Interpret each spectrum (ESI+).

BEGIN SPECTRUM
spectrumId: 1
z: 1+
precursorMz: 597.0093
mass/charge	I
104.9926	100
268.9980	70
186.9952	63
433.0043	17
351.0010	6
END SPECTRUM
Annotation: Likely salt cluster ion: C14H21O14Na8+. Retention 465 s.

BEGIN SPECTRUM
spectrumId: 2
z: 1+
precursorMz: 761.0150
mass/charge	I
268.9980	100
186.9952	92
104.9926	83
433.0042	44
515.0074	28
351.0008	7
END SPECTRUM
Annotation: Likely salt cluster ion: C18H27O18Na10+. Retention 465 s.

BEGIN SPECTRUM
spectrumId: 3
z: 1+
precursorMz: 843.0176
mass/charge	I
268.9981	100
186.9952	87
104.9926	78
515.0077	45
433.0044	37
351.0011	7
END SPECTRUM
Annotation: Likely salt cluster ion: C20H30O20Na11+. Retention 467 s.

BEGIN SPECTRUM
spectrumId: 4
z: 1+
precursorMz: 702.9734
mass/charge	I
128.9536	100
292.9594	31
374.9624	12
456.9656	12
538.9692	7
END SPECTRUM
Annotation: Likely salt cluster ion: C12H20N2O19Na9+. Retention 469 s.

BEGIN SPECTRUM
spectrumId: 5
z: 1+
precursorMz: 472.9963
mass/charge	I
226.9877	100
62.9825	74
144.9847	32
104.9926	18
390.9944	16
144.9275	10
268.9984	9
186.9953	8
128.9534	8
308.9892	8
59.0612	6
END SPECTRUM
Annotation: Likely inorganic or metal-containing ion. Retention 470 s.

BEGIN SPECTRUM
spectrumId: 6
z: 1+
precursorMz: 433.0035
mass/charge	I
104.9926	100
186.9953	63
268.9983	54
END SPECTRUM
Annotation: Likely salt cluster ion: C10H15O10Na6+. Retention 472 s.

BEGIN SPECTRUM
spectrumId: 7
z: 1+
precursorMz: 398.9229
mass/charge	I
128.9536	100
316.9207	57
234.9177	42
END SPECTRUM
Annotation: Likely inorganic or metal-containing ion. Retention 473 s.

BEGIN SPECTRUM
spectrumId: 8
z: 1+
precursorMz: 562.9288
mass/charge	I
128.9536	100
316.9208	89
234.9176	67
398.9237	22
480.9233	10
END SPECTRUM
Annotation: Likely inorganic or metal-containing ion. Retention 473 s.

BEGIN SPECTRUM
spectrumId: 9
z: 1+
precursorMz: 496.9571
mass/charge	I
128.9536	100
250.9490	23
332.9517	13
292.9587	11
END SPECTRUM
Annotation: Likely inorganic or metal-containing ion. Retention 473 s.

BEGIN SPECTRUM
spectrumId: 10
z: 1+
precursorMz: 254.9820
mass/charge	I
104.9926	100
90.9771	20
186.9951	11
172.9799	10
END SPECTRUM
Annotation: Likely salt cluster ion: C5H7O6Na4+. Retention 476 s.

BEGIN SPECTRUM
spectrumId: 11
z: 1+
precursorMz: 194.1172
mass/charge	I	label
194.1174	100	precursor
135.0440	74	C8H7O2+ (loss of C3H9N)
58.0659	20	C3H8N+
107.0495	6	C7H7O+ (loss of C4H9NO)
END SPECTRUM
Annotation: Tentatively (4-carboxyphenyl)methyl-trimethylazanium, C[N+](C)(C)Cc1ccc(C(=O)O)cc1 (C11H16NO2, [M]+). Retention 478 s.
Candidates for C11H16NO2 [M]+, with the chance of each: (4-carboxyphenyl)methyl-trimethylazanium, C[N+](C)(C)Cc1ccc(C(=O)O)cc1 58% | (3-carboxyphenyl)methyl-trimethylazanium, C[N+](C)(C)Cc1cccc(C(=O)O)c1 6% | not listed 36%

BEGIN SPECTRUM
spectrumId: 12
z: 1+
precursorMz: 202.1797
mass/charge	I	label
202.1800	100	precursor
102.0917	55	C5H12NO+
62.0608	16	C2H8NO+
128.9536	3
85.0649	3	C5H9O+
112.9798	3
123.1166	2	C9H15+ (loss of C2H9NO2)
END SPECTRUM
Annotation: Tentatively 4-Hydroxy-1-(2-hydroxyethyl)-2,2,6,6-tetramethylpiperidine, CC1(C)CC(O)CC(C)(C)N1CCO or a related isomer (C11H23NO2, [M+H]+). Likely class: Piperidines. Retention 480 s.
Candidates for C11H23NO2 [M+H]+, with the chance of each: 4-Hydroxy-1-(2-hydroxyethyl)-2,2,6,6-tetramethylpiperidine, CC1(C)CC(O)CC(C)(C)N1CCO 39% | 1-(2-hydroxyethyl)-2,2,5,6-tetramethylpiperidin-4-ol, CC1C(O)CC(C)(C)N(CCO)C1C 4% | 1-(2-hydroxyethyl)-2,2,5,5-tetramethylpiperidin-4-ol, CC1(C)CN(CCO)C(C)(C)CC1O 4% | not listed 53%

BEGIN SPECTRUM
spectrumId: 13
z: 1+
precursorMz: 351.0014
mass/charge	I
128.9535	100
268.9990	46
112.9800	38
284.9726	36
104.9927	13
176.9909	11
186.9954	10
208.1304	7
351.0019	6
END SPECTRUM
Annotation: Likely salt cluster ion: C8H12O8Na5+. This scan alone may not settle the call. Retention 485 s.

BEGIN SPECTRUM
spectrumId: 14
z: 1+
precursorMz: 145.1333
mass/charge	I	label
60.0814	100	C3H10N+ (loss of C4H7NO)
145.1336	51	precursor
121.9661	49
62.9825	22
103.0871	14	C4H11N2O+ (loss of C3H6)
62.9296	13
61.0404	13
86.0601	13	C4H8NO+ (loss of C3H9N)
61.9920	9
END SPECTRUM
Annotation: Tentatively 1,3-Dipropan-2-ylurea, CC(C)NC(=O)NC(C)C or a related isomer (C7H16N2O, [M+H]+). Likely class: Organic carbonic acids and derivatives. Retention 490 s.
Candidates for C7H16N2O [M+H]+, with the chance of each: 1,3-Dipropan-2-ylurea, CC(C)NC(=O)NC(C)C 49% | not listed 51%

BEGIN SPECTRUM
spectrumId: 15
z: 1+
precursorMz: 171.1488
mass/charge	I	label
171.1490	100	precursor
89.0715	79	C3H9N2O+ (loss of C6H10)
72.0450	67	C3H6NO+ (loss of C6H13N)
83.0862	17	C6H11+ (loss of C3H8N2O)
104.9925	9
55.0550	4	C4H7+
END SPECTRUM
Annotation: C9H19N2O+; most likely C9H18N2O as [M+H]+. No structure assigned. Retention 498 s.
Candidates for C9H18N2O [M+H]+, with the chance of each: 3-Cyclohexyl-1,1-dimethylurea, CN(C)C(=O)NC1CCCCC1 28% | not listed 72%

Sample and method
Organism: Homo sapiens
Instrument: Q-Exactive HF
Time: before training
Treatment: before mindfulness training (control)
Data set: Metabolomic and lipidomic analysis of mindfulness treatment
Repository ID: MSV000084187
